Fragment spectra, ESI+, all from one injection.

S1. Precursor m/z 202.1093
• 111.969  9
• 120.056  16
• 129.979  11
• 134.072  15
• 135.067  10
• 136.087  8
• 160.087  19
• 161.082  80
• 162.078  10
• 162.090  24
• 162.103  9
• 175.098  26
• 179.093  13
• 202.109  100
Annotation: Ion formula probably C10H12N5+. A better scan would help confirm this. Estimated probability 0.88. Elutes at 533 s.
Assigned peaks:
  120.056: C6H6N3+ (C4H6N2 lost)
  134.072: C7H8N3+ (C3H4N2 lost)
  135.067: C6H7N4+ (C4H5N lost)
  136.087: C7H10N3+ (C3H2N2 lost)
  160.087: C9H10N3+ (CH2N2 lost)
  161.082: C8H9N4+ (C2H3N lost)
  162.078: C7H8N5+ (C3H4 lost)
  162.090: C8H10N4+•
  162.103: C9H12N3+ (CN2 lost)
  175.098: C9H11N4+ (HCN lost)
  202.109: precursor

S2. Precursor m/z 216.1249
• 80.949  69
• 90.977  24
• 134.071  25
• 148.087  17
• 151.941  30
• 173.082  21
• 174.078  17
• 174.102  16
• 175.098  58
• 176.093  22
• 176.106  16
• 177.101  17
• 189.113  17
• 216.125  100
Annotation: Ion formula probably C11H14N5+. A better scan would help confirm this. Estimated probability 0.76. Elutes at 534 s.
Assigned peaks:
  134.071: C7H8N3+ (C4H6N2 lost)
  148.087: C8H10N3+ (C3H4N2 lost)
  173.082: C9H9N4+ (C2H5N lost)
  174.078: C8H8N5+ (C3H6 lost)
  174.102: C10H12N3+ (CH2N2 lost)
  175.098: C9H11N4+ (C2H3N lost)
  176.106: C9H12N4+•
  189.113: C10H13N4+ (HCN lost)
  216.125: precursor

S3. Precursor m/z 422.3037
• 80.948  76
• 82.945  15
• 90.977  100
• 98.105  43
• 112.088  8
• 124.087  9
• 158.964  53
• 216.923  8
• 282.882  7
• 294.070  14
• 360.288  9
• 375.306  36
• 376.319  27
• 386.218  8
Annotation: Composition C23H45KNO3+; not identified further. Another ion of the same compound would help confirm this. Much of the strong signal is not assigned to this ion. Elutes at 534 s.

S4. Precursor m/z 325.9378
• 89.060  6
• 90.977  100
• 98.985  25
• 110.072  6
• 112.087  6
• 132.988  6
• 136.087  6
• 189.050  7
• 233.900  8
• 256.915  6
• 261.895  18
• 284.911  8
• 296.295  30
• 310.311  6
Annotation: Low-mass fragments fit 112.087 C5H10N3+, 89.060 C4H9O2+. Elutes at 535 s.

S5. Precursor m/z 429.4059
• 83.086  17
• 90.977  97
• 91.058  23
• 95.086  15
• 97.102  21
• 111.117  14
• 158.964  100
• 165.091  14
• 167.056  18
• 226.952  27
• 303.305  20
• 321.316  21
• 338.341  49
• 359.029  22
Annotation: Low-mass fragments fit 111.117 C8H15+, 97.102 C7H13+, 95.086 C7H11+, 83.086 C6H11+. Elutes at 536 s.

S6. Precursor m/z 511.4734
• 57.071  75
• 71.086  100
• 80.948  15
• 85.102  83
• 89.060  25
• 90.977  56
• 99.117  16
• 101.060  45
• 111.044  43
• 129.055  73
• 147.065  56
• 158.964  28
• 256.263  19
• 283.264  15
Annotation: Composition C32H63O4+; not identified further. Class: Fatty Acyls. A better scan would help confirm this. Estimated probability 0.91. Elutes at 536 s.
Assigned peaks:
  57.071: C4H9+
  71.086: C5H11+
  85.102: C6H13+
  99.117: C7H15+
  101.060: C5H9O2+
  111.044: C6H7O2+
  129.055: C6H9O3+
  147.065: C6H11O4+
  283.264: C18H35O2+

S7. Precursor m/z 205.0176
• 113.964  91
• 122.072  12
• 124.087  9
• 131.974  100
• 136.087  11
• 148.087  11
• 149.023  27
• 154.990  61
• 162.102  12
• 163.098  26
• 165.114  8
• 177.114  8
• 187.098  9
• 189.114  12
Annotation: Likely iron adduct ion: FeC7H9N4+. Estimated probability 0.77. Elutes at 537 s.

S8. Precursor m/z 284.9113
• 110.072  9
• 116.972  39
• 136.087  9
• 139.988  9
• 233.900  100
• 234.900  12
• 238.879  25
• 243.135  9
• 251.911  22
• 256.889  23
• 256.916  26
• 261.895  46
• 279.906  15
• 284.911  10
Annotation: Likely inorganic or metal-containing ion. A better scan would help confirm this. Estimated probability 0.78. Elutes at 537 s.

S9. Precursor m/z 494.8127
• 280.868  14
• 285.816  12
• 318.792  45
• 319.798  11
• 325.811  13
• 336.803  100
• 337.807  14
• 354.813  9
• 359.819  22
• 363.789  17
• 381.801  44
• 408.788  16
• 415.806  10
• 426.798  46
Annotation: Likely inorganic or metal-containing ion. Estimated probability 0.80. Elutes at 538 s.

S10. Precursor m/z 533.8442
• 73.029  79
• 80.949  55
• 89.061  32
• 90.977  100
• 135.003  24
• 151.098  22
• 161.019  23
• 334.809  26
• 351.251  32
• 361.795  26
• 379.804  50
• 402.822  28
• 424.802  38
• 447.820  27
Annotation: Likely inorganic or metal-containing ion. Estimated probability 0.80. Elutes at 538 s.

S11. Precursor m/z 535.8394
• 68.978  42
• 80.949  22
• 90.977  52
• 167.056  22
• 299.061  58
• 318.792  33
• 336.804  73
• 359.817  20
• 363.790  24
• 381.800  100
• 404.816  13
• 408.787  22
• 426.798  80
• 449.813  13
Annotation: Likely inorganic or metal-containing ion. Estimated probability 0.80. Elutes at 539 s.

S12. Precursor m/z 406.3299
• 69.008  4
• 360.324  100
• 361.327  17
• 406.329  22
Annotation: Ion formula probably C23H45NNaO3+. Estimated probability 0.52. Elutes at 541 s.
Assigned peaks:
  360.324: C22H43NNaO+ (CH2O2 lost)
  406.329: precursor
Structure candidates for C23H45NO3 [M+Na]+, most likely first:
  26% Serinolamide A, CCCCCCCCCCCCCC=CCCC(=O)N(C)C(CO)COC
  74% something else

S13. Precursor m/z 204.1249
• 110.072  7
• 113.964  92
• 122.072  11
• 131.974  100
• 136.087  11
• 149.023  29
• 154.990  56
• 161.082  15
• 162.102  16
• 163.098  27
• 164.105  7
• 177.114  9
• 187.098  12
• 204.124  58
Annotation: Ion formula probably C10H14N5+. The call may need more than this one scan. Much of the strong signal is not assigned to this ion. Elutes at 542 s.

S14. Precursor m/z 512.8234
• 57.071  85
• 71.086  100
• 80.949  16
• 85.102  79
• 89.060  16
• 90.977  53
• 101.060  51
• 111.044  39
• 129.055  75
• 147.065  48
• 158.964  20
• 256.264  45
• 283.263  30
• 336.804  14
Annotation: Low-mass fragments fit 129.055 C6H9O3+, 111.044 C6H7O2+, 101.060 C5H9O2+, 89.060 C4H9O2+, 85.102 C6H13+, 71.086 C5H11+, 57.071 C4H9+. Commonly read as 89.060 (polyethylene glycol unit), though other structures fit. Elutes at 542 s.

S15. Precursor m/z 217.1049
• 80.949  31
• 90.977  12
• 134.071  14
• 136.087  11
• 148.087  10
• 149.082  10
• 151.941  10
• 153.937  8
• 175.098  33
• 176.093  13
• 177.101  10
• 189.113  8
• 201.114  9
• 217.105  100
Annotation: Low-mass fragments fit 148.087 C8H10N3+, 136.087 C7H10N3+, 134.071 C7H8N3+. Elutes at 542 s.

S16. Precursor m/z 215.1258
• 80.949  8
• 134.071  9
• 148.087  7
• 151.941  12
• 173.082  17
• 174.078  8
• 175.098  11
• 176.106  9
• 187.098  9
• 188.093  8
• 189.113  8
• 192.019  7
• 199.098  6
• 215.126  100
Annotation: Low-mass fragments fit 148.087 C8H10N3+, 134.071 C7H8N3+. Elutes at 544 s.

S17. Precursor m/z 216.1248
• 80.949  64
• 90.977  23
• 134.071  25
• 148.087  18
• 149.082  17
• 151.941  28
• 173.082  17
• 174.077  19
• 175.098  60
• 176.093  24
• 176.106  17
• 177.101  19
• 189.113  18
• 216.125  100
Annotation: Ion formula probably C11H14N5+. The call may need more than this one scan. Estimated probability 0.80. Elutes at 545 s.
Assigned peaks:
  134.071: C7H8N3+ (C4H6N2 lost)
  148.087: C8H10N3+ (C3H4N2 lost)
  149.082: C7H9N4+ (C4H5N lost)
  173.082: C9H9N4+ (C2H5N lost)
  174.077: C8H8N5+ (C3H6 lost)
  175.098: C9H11N4+ (C2H3N lost)
  176.106: C9H12N4+•
  189.113: C10H13N4+ (HCN lost)
  216.125: precursor

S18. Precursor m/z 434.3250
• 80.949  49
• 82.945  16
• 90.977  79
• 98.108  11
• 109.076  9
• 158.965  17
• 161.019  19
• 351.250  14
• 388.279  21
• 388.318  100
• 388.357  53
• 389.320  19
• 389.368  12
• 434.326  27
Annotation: Low-mass fragments fit 109.076 C6H9N2+. Elutes at 546 s.

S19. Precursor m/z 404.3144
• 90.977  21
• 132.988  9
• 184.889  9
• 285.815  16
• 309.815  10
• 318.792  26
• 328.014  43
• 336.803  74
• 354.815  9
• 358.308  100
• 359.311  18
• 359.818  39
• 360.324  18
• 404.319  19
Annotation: Unassigned. Elutes at 547 s.

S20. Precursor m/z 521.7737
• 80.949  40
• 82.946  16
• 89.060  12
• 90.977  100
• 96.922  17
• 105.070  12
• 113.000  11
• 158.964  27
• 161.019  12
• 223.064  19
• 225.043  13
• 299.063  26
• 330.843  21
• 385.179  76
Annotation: Low-mass fragments fit 105.070 C8H9+, 89.060 C4H9O2+. Elutes at 548 s.

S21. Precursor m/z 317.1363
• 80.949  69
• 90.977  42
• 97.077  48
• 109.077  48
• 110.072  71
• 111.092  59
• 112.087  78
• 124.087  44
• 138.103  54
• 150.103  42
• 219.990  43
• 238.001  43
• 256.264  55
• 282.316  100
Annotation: Low-mass fragments fit 150.103 C8H12N3+, 138.103 C7H12N3+, 124.087 C6H10N3+, 112.087 C5H10N3+, 111.092 C6H11N2+, 110.072 C5H8N3+, 109.077 C6H9N2+, 97.077 C5H9N2+. Commonly read as 110.072 (histidine immonium), though other structures fit. Elutes at 550 s.

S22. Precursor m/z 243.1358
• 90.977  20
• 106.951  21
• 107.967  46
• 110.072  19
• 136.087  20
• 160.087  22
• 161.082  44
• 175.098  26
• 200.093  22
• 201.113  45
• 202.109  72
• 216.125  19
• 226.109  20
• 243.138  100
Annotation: Neutral losses: NH3 to 226.109, HCN to 216.125. Low-mass fragments fit 136.087 C7H10N3+, 110.072 C5H8N3+. Commonly read as 110.072 (histidine immonium), though other structures fit. Elutes at 551 s.

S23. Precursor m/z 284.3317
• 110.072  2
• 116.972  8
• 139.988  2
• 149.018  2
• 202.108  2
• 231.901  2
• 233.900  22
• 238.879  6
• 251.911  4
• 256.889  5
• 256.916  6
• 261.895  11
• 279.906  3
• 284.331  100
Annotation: Likely inorganic or metal-containing ion. A better scan would help confirm this. Estimated probability 0.78. Elutes at 552 s.

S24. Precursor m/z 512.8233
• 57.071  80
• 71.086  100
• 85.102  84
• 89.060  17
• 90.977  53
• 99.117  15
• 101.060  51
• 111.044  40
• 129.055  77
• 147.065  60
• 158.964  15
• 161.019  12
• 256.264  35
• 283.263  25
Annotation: Low-mass fragments fit 129.055 C6H9O3+, 111.044 C6H7O2+, 101.060 C5H9O2+, 99.117 C7H15+, 89.060 C4H9O2+, 85.102 C6H13+, 71.086 C5H11+, 57.071 C4H9+. Commonly read as 89.060 (polyethylene glycol unit), though other structures fit. Elutes at 553 s.

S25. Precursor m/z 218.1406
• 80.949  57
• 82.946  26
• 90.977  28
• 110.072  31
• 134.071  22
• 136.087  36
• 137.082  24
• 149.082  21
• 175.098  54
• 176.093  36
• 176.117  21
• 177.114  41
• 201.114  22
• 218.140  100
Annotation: Ion formula probably C11H16N5+. Estimated probability 0.56. Elutes at 553 s.
Assigned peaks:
  110.072: C5H8N3+
  134.071: C7H8N3+ (C4H8N2 lost)
  136.087: C7H10N3+ (C4H6N2 lost)
  137.082: C6H9N4+ (C5H7N lost)
  149.082: C7H9N4+ (C4H7N lost)
  175.098: C9H11N4+ (C2H5N lost)
  176.093: C8H10N5+ (C3H6 lost)
  201.114: C11H13N4+ (NH3 lost)
  218.140: precursor

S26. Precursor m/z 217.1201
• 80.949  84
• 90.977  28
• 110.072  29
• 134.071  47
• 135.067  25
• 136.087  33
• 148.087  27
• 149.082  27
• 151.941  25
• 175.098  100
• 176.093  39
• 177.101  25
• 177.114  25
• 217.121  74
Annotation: Ion formula probably C10H13N6+. The call may need more than this one scan. Estimated probability 0.70. Elutes at 553 s.
Assigned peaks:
  110.072: C5H8N3+
  134.071: C7H8N3+ (C3H5N3 lost)
  135.067: C6H7N4+ (C4H6N2 lost)
  136.087: C7H10N3+ (C3H3N3 lost)
  148.087: C8H10N3+ (C2H3N3 lost)
  149.082: C7H9N4+ (C3H4N2 lost)
  175.098: C9H11N4+ (CH2N2 lost)
  176.093: C8H10N5+ (C2H3N lost)
  177.101: C8H11N5+•
  217.121: precursor

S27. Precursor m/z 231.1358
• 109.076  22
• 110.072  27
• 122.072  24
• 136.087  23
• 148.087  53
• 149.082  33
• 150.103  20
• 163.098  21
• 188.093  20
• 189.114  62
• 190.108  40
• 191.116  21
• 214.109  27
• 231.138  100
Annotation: Neutral losses: NH3 to 214.109. Low-mass fragments fit 150.103 C8H12N3+, 148.087 C8H10N3+, 136.087 C7H10N3+, 122.072 C6H8N3+, 110.072 C5H8N3+, 109.076 C6H9N2+. Commonly read as 110.072 (histidine immonium), though other structures fit. Elutes at 554 s.

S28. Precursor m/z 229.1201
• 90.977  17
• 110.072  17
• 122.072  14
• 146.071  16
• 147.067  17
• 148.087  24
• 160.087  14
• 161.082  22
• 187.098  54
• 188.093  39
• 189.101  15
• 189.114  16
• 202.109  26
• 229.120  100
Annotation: Ion formula probably C11H13N6+. The call may need more than this one scan. Estimated probability 0.74. Elutes at 554 s.
Assigned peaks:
  110.072: C5H8N3+
  122.072: C6H8N3+
  146.071: C8H8N3+ (C3H5N3 lost)
  147.067: C7H7N4+ (C4H6N2 lost)
  148.087: C8H10N3+ (C3H3N3 lost)
  160.087: C9H10N3+ (C2H3N3 lost)
  161.082: C8H9N4+ (C3H4N2 lost)
  187.098: C10H11N4+ (CH2N2 lost)
  189.114: C10H13N4+ (CN2 lost)
  202.109: C10H12N5+ (HCN lost)
  229.120: precursor

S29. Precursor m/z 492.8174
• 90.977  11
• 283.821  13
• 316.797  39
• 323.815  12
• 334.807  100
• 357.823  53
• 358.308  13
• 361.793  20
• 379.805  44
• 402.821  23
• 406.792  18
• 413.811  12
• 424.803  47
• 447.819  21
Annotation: Likely inorganic or metal-containing ion. Estimated probability 0.80. Elutes at 555 s.

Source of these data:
Sample origin: Mus musculus
Acquired on: Q Exactive Plus
Study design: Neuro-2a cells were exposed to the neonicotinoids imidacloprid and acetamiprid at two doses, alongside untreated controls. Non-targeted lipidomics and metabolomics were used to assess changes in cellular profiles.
Treatment: acetamiprid
Material: cells
Strain: Neuro-2a
Data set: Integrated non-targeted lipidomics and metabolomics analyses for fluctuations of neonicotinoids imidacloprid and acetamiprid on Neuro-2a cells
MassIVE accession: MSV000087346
